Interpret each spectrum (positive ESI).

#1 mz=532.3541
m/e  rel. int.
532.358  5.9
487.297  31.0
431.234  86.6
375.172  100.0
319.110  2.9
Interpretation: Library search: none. Formula candidates: C31H51NO4P+ 0.85. Top candidate: [M+H]+ of C31H50NO4P. Assuming C31H51NO4P+: fragment formulas: 487.297 C29H44O4P+, 431.234 C25H36O4P+, 375.172 C21H28O4P+. Neutral losses: C2H7N to 487.297. It comes off at 14.6 min.

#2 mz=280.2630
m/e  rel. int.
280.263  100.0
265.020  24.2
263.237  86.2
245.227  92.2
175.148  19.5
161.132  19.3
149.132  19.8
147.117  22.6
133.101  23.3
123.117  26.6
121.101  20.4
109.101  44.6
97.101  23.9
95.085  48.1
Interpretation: Likely formula C18H33NO ([M+H]+, ion C18H34NO+). (p = 0.86). It comes off at 15.9 min.
Annotated peaks: 95.085 = C7H11+; 97.101 = C7H13+; 109.101 = C8H13+; 121.101 = C9H13+; 123.117 = C9H15+; 133.101 = C10H13+; 147.117 = C11H15+; 149.132 = C11H17+; 245.227 = C18H29+ (loss of H2O + NH3); 263.237 = C18H31O+ (loss of NH3); 280.263 = C18H34NO+ precursor

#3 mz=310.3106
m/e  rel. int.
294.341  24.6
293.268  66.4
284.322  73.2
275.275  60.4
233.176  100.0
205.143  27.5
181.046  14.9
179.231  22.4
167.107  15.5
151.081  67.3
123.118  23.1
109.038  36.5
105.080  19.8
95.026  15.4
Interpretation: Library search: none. No formula scored well. It comes off at 18.0 min.

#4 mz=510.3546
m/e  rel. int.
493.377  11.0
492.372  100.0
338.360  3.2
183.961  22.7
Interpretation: Ion formula probably C25H53NO7P+. Some main peaks are unassigned, so the spectrum may be mixed. It comes off at 21.6 min.

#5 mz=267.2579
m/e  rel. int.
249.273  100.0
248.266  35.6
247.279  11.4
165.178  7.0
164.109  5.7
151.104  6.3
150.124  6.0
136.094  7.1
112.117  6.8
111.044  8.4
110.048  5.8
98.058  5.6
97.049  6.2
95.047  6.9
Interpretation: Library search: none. No formula scored well. It comes off at 24.9 min.

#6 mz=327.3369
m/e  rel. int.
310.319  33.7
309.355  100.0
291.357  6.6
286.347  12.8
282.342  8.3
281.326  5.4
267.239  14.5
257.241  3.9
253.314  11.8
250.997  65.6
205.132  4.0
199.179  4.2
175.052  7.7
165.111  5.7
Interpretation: Ion formula probably C20H43N2O+. Another ion of the same compound would help confirm this. Some main peaks are unassigned, so the spectrum may be mixed. It comes off at 26.4 min.

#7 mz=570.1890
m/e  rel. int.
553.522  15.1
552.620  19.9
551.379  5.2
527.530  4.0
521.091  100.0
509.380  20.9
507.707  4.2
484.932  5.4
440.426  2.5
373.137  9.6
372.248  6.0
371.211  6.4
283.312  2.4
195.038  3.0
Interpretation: Ion formula probably C28H32N3O8S+. Some main peaks are unassigned, so the spectrum may be mixed. It comes off at 33.7 min.

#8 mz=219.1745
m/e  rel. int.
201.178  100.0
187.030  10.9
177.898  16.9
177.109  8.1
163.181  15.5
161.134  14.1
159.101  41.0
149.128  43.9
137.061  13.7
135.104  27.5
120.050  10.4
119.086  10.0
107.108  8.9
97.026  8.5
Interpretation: Ion formula probably C15H23O+. A better scan would help confirm this. Some main peaks are unassigned, so the spectrum may be mixed. It comes off at 34.6 min.

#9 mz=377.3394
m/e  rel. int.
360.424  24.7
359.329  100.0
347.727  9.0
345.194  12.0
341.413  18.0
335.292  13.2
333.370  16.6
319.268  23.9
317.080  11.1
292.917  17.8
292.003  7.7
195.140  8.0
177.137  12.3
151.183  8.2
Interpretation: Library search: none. Formula candidates: C25H45O2+ 0.32. Neutral losses: H2O to 359.329, C3H6 to 335.292. It comes off at 34.8 min.

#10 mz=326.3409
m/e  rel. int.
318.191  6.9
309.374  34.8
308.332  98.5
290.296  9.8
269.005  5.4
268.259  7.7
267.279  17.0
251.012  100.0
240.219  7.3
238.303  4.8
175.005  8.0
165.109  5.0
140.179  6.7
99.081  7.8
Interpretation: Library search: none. No formula scored well. Neutral losses: H2O to 308.332. Fragments with one fitting formula: 99.081 C6H11O+. It comes off at 40.0 min.

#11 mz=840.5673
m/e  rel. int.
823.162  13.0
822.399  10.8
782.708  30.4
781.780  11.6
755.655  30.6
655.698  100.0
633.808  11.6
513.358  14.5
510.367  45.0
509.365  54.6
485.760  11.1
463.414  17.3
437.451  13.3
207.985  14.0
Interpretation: Ion formula probably C46H81NO10P+. The selected precursor is its M+2 isotope peak. It comes off at 41.6 min.

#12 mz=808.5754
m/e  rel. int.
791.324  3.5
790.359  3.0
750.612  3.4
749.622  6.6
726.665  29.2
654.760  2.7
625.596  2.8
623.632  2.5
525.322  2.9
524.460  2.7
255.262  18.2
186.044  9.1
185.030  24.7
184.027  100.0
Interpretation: Ion formula probably C46H81NO8P+. The selected precursor is its M+2 isotope peak. It comes off at 51.1 min.

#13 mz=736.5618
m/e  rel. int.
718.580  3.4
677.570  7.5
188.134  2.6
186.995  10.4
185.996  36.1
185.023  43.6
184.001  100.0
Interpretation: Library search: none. Formula candidates: C43H79NO6P+ 0.58. Assuming C43H79NO6P+: peaks explained: 185.996 C6H5NO4P+, 184.001 C3H7NO6P+. It comes off at 52.2 min.

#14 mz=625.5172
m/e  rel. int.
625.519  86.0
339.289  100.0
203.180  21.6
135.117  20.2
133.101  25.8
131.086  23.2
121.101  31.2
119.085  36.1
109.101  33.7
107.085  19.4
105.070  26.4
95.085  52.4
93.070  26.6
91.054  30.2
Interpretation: Ion formula probably C41H69O4+. It comes off at 54.0 min.
Annotated peaks: 91.054 = C7H7+; 93.070 = C7H9+; 95.085 = C7H11+; 105.070 = C8H9+; 107.085 = C8H11+; 109.101 = C8H13+; 119.085 = C9H11+; 121.101 = C9H13+; 131.086 = C10H11+; 133.101 = C10H13+; 135.117 = C10H15+; 203.180 = C15H23+; 339.289 = C21H39O3+; 625.519 = C41H69O4+ precursor

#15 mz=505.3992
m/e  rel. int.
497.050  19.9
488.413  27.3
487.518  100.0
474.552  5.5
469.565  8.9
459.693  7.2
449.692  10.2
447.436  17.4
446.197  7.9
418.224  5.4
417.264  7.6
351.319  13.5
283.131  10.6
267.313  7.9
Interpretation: Ion formula probably C30H53N2O4+. A better scan would help confirm this. Some main peaks are unassigned, so the spectrum may be mixed. It comes off at 54.0 min.

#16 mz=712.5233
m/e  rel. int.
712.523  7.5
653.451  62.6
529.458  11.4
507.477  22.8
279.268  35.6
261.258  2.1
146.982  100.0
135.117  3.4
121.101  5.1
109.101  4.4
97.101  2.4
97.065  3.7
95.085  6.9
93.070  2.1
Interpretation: Likely the lipid PC O-30:1 (C38H76NO7P, [M+Na]+). (p = 0.86). It comes off at 54.1 min.
Annotated peaks: 95.085 = C7H11+; 109.101 = C8H13+; 121.101 = C9H13+; 146.982 = C2H5NaO4P+; 279.268 = C19H35O+; 529.458 = C33H62NaO3+; 653.451 = C35H67NaO7P+ (loss of C3H9N); 712.523 = C38H76NNaO7P+ precursor

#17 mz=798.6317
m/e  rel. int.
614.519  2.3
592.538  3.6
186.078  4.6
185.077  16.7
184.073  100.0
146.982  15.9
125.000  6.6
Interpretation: Likely the lipid PC O-38:3 (C46H88NO7P, [M+H]+). (p = 0.89). It comes off at 57.3 min.
Annotated peaks: 125.000 = C2H6O4P+; 184.073 = C5H15NO4P+

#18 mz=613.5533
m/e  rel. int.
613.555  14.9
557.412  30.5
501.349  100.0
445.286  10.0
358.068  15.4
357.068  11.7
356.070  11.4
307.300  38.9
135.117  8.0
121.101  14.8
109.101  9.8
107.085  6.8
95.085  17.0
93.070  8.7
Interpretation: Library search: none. No formula scored well. Fragments with one fitting formula: 135.117 C10H15+, 121.101 C9H13+, 109.101 C8H13+, 107.085 C8H11+, 95.085 C7H11+, 93.070 C7H9+. It comes off at 59.7 min.

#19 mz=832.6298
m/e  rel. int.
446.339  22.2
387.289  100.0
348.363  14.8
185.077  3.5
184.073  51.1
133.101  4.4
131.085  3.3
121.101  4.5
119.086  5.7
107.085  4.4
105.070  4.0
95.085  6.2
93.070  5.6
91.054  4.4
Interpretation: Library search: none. No formula scored well. Fragments with one fitting formula: 119.086 C9H11+, 95.085 C7H11+, 93.070 C7H9+. It comes off at 61.5 min.

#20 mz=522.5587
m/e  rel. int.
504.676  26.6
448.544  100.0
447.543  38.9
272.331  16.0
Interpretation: Reads as inorganic or metal-containing ion. (p = 0.65). It comes off at 66.8 min.

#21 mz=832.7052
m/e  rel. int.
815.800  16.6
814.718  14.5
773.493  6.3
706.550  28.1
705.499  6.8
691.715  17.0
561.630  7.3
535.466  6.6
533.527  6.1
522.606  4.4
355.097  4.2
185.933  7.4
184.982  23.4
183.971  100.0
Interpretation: Ion formula probably C48H97NO7P+. The selected precursor is its M+2 isotope peak. It comes off at 69.1 min.

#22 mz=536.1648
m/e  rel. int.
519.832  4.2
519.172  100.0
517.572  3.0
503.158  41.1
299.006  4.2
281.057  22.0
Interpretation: Reads as siloxane background ion. A better scan would help confirm this. (p = 0.93). It comes off at 74.5 min.

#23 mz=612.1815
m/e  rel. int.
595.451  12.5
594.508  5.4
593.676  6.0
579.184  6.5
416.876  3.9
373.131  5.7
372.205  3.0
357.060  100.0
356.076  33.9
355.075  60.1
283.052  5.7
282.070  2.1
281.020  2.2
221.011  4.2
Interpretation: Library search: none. Formula candidates: C29H30N3O12+ 0.10. It comes off at 75.0 min.

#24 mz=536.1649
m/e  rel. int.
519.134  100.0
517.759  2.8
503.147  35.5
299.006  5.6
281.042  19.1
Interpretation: Reads as siloxane background ion. A better scan would help confirm this. (p = 0.93). It comes off at 75.5 min.

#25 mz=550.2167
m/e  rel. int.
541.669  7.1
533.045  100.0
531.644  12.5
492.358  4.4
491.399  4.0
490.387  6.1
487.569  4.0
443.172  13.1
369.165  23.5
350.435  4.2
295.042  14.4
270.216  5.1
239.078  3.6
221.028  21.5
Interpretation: Reads as siloxane background ion. A better scan would help confirm this. (p = 0.93). It comes off at 77.1 min.

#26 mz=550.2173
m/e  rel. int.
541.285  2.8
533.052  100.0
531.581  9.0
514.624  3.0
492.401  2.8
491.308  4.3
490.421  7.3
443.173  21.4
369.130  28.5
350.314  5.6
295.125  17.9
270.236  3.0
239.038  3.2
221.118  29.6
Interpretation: Reads as siloxane background ion. A better scan would help confirm this. (p = 0.93). It comes off at 78.1 min.

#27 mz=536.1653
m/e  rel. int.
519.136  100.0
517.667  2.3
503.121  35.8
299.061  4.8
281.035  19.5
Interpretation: Reads as siloxane background ion. A better scan would help confirm this. (p = 0.93). It comes off at 78.5 min.

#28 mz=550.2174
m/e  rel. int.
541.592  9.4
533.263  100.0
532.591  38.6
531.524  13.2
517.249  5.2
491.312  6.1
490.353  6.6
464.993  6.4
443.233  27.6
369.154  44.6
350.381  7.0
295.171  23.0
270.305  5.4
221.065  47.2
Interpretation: Reads as siloxane background ion. A better scan would help confirm this. (p = 0.93). It comes off at 79.3 min.

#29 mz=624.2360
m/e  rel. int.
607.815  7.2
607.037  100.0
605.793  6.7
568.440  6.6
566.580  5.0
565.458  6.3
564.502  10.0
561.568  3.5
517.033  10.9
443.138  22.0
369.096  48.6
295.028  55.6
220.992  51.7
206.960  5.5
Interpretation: Reads as siloxane background ion. A better scan would help confirm this. (p = 0.93). It comes off at 79.4 min.

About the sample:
Species: Homo sapiens
MS platform: LTQ Orbitrap Velos
Sample metadata: time: 12 hours; treatment: MERS-CoV delta4b mutant infection; method: lipidomics, positive mode; material: Calu-3 2B4 cells
Data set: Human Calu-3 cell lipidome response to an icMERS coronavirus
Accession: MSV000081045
